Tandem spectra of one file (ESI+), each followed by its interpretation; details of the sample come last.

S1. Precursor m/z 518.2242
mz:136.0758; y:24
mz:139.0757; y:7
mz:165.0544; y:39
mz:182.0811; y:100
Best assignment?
Tentative formulas, best first: C23H36NO12+ 0.64; C24H40NO7S2+ 0.21. If right, neutral C23H32O12, [M+NH4]+. Under C23H36NO12+: assigned ions: 182.0811 C9H12NO3+, 165.0544 C9H9O3+, 139.0757 C8H11O2+. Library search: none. It comes off at 1.9 min.

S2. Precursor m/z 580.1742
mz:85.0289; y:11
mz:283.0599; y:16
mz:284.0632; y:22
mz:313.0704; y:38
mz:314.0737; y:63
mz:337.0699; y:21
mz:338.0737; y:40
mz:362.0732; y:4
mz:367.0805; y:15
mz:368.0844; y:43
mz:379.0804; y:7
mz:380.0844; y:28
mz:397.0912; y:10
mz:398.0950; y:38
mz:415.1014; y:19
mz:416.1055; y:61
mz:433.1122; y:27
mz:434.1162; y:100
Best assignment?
Ion formula C27H31O14+; adduct and structure open. What was isolated is the M+1 isotope of that ion. It comes off at 4.4 min.

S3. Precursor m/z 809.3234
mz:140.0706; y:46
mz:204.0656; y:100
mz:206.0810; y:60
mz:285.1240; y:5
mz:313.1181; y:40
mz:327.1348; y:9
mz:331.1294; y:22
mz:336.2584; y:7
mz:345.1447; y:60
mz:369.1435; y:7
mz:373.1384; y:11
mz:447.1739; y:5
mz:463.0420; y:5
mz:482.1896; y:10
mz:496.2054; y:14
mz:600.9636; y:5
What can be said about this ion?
Ion formula probably C39H53O18+. Another ion of the same compound would help confirm this. Some main peaks are unassigned, so the spectrum may be mixed. It comes off at 4.9 min.

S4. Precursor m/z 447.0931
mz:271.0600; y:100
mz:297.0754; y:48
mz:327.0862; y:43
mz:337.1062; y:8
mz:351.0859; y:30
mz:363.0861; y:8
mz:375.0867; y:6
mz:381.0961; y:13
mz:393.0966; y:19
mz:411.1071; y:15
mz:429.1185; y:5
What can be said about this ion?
Tentatively apigenin-7-O-glucuronide, O=C(O)C1OC(Oc2cc(O)c3c(=O)cc(-c4ccc(O)cc4)oc3c2)C(O)C(O)C1O or a related isomer (C21H18O11, [M+H]+). It comes off at 5.0 min.
Peak formulas, by exact mass: 351.0859 = C20H15O6+ (loss of CH4O5); 327.0862 = C18H15O6+; 297.0754 = C17H13O5+; 271.0600 = C15H11O5+
Chance of each structure for C21H18O11 [M+H]+: baicalin, O=C(O)C1OC(Oc2cc3oc(-c4ccccc4)cc(=O)c3c(O)c2O)C(O)C(O)C1O (0.09); apigenin-7-O-glucuronide, O=C(O)C1OC(Oc2cc(O)c3c(=O)cc(-c4ccc(O)cc4)oc3c2)C(O)C(O)C1O (0.07); other (0.84)

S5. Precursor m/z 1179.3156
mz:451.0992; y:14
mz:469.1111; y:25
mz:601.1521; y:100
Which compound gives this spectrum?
Ion formula C54H60NaO28+; adduct and structure open. Some main peaks are unassigned, so the spectrum may be mixed. It comes off at 5.0 min.

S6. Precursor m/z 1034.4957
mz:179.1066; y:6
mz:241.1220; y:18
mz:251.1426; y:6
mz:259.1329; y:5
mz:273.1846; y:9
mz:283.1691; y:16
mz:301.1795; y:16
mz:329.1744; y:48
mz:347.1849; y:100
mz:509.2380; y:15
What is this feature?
Ion formula probably C54H68N9O12+. Another ion of the same compound would help confirm this. It comes off at 5.1 min.
Peak formulas, by exact mass: 347.1849 = C20H27O5+; 329.1744 = C20H25O4+; 301.1795 = C19H25O3+; 283.1691 = C19H23O2+; 273.1846 = C18H25O2+; 259.1329 = C16H19O3+; 251.1426 = C18H19O+; 241.1220 = C16H17O2+; 179.1066 = C11H15O2+

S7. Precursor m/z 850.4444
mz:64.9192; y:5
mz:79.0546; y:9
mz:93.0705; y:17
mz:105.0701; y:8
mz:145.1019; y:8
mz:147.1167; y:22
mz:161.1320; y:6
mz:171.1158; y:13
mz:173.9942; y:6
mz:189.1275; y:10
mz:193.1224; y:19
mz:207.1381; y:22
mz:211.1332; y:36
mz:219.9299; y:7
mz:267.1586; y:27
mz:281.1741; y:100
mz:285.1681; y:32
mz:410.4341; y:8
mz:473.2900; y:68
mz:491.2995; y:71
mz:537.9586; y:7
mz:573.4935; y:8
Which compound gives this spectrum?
By mass alone: 161.1320 C12H17+, 147.1167 C11H15+, 105.0701 C8H9+, 79.0546 C6H7+. No formula scored well. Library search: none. It comes off at 6.4 min.

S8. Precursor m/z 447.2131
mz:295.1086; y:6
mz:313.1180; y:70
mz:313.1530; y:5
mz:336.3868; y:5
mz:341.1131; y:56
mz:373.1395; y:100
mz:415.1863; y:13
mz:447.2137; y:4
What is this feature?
Ion formula probably C23H31N2O7+. It comes off at 6.4 min.
Peak formulas, by exact mass: 447.2137 = precursor; 415.1863 = C22H27N2O6+ (loss of CH4O); 373.1395 = C19H21N2O6+ (loss of C4H10O); 313.1180 = C17H17N2O4+

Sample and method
Source: Thunbergia battiscombei
Acquired on: Orbitrap Fusion
Material: leaf
Setting: botanical garden, adult live plants
Study: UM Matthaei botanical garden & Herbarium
Tags: Plant peptides
Accession: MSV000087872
